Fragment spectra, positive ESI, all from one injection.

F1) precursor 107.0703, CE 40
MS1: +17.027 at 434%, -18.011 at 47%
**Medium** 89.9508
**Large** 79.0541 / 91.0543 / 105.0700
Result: C4H11O3+; most likely C4H10O3 as [M+H]+. No structure assigned. Some main peaks are unassigned, so the spectrum may be mixed. It comes off at 297 s.

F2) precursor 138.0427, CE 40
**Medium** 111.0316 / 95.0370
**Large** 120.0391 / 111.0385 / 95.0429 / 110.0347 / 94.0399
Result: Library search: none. No confident formula. By mass alone: 110.0347 C4H4N3O+, 94.0399 C4H4N3+. The spectrum may be mixed. It comes off at 300 s.

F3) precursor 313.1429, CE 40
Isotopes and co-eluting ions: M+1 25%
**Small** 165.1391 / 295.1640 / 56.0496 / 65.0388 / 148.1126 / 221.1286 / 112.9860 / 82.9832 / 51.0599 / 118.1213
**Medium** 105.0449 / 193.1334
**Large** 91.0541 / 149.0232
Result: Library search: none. No confident formula. By mass alone: 105.0449 C6H5N2+, 91.0541 C7H7+. It comes off at 299 s.

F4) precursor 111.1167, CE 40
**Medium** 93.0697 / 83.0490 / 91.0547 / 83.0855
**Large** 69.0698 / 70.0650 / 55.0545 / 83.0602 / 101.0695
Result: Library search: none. No confident formula. Precursor loses C3H6 to 69.0698, C4H8 to 55.0545. By mass alone: 83.0855 C6H11+, 69.0698 C5H9+, 55.0545 C4H7+. The spectrum may be mixed. It comes off at 300 s.

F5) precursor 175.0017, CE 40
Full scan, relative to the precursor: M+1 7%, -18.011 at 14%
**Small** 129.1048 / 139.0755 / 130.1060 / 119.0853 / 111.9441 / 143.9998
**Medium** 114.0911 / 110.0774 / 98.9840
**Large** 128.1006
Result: Ion formula C5H4KN4O+; adduct and structure open. This ion alone may not settle the call. Some main peaks are unassigned, so the spectrum may be mixed. It comes off at 299 s.

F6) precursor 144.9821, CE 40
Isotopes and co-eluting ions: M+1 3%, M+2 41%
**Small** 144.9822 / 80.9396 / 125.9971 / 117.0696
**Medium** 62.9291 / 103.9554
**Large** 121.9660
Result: Reads as inorganic or metal-containing ion. It comes off at 298 s.

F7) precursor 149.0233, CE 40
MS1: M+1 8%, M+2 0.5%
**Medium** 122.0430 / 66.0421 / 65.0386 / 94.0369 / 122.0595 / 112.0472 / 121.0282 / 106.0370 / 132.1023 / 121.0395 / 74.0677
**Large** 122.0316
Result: Best ion formula, uncertain: C8H5O3+. Some main peaks are unassigned, so the spectrum may be mixed. It comes off at 299 s.

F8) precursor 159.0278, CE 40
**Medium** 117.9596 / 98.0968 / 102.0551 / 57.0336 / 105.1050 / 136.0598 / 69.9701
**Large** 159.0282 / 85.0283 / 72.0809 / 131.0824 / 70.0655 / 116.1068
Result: Ion formula C5H4N4NaO+; adduct and structure open. This ion alone may not settle the call. The spectrum may be mixed. It comes off at 298 s.

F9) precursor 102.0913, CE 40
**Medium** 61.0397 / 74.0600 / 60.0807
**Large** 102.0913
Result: Ion formula C5H12NO+; adduct and structure open. Possibly formed in the source. The spectrum may be mixed. It comes off at 298 s.

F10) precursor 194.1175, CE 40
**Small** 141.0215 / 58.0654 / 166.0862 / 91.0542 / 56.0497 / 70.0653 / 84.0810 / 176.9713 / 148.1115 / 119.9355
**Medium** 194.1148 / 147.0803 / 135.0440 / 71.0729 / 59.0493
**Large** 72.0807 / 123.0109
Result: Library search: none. No confident formula. By mass alone: 72.0807 C4H10N+, 59.0493 C3H7O+. The spectrum may be mixed. It comes off at 299 s.

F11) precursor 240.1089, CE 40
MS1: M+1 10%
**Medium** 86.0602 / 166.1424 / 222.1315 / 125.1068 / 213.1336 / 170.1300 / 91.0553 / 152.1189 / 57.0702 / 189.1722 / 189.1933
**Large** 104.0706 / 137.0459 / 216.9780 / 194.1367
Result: Best ion formula, uncertain: C9H14N5O3+. This spectrum alone may not be enough to confirm it. It comes off at 298 s.
Fragment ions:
  m/z 152.1189 C8H14N3+ loss of CN2O3
  m/z 137.0459 C5H5N4O+ loss of C4H9NO2
  m/z 125.1068 C7H13N2+ loss of C2HN3O3
  m/z 104.0706 C4H10NO2+ loss of C5H4N4O
  m/z 86.0602 C4H8NO+ loss of C5H6N4O2
  m/z 57.0702 C4H9+ loss of C5H5N5O3

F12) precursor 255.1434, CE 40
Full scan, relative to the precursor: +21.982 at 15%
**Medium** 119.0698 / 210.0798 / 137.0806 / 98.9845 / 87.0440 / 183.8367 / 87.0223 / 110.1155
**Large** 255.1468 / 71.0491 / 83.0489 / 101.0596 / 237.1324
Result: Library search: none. Formula candidates: C10H23O7+ 0.79. Top candidate: [M+H]+ of C10H22O7. Under C10H23O7+: main product ions: 237.1324 C10H21O6+, 137.0806 C5H13O4+, 119.0698 C5H11O3+, 101.0596 C5H9O2+, 87.0440 C4H7O2+, 83.0489 C5H7O+, 71.0491 C4H7O+. Precursor loses H2O to 237.1324. It comes off at 297 s.

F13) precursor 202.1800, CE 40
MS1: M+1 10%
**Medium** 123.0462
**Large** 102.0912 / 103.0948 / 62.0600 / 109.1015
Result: [M+H]+ of C11H23NO2, probably 4-Hydroxy-1-(2-hydroxyethyl)-2,2,6,6-tetramethylpiperidine, CC1(C)CC(O)CC(C)(C)N1CCO. It comes off at 299 s.
Candidates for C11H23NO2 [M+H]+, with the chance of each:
  4-Hydroxy-1-(2-hydroxyethyl)-2,2,6,6-tetramethylpiperidine, CC1(C)CC(O)CC(C)(C)N1CCO, p=81%
  1-(methoxymethyl)-2,2,6,6-tetramethylpiperidin-4-ol, COCN1C(C)(C)CC(O)CC1(C)C, p=3%
  not listed, p=16%
Fragment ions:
  m/z 109.1015 C8H13+ loss of C3H11NO2
  m/z 102.0912 C5H12NO+ loss of C6H12O
  m/z 62.0600 C2H8NO+ loss of C9H16O

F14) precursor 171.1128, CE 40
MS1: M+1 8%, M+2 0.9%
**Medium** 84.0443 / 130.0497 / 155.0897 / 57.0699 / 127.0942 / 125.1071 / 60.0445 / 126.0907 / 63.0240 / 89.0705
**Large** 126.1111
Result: Ion formula C8H15N2O2+; adduct and structure open. Some main peaks are unassigned, so the spectrum may be mixed. It comes off at 298 s.

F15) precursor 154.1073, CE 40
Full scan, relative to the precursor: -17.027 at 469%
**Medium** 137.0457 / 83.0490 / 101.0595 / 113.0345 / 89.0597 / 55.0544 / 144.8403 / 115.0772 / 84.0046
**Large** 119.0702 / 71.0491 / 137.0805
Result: [M+NH4]+ of C5H12O4, probably Pentaerythritol, OCC(CO)(CO)CO. Likely class: Organooxygen compounds. It comes off at 299 s.
Candidates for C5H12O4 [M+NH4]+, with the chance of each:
  Pentaerythritol, OCC(CO)(CO)CO, p=72%
  2-Methylerythritol, CC(O)(CO)C(O)CO, p=3%
  not listed, p=25%
Fragment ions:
  m/z 137.0805 C5H13O4+ loss of NH3
  m/z 119.0702 C5H11O3+ loss of H2O + NH3
  m/z 101.0595 C5H9O2+ loss of 2 H2O + NH3
  m/z 89.0597 C4H9O2+ loss of CH7NO2
  m/z 83.0490 C5H7O+ loss of H9NO3
  m/z 71.0491 C4H7O+ loss of CH9NO3
  m/z 55.0544 C4H7+ loss of CH9NO4

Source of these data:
Mass spectrometer: Thermo Q Exactive HF-X Orbitrap
Study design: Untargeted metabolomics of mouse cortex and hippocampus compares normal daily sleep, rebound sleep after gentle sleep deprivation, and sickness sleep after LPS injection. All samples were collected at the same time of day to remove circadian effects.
Method: data-dependent MS/MS, positive mode
Run type: pooled QC
Sample metadata: material: Brain; chromatography: HILIC; SeQuant ZIC- pHILIC (150 x 2.1mm,5um)
Project: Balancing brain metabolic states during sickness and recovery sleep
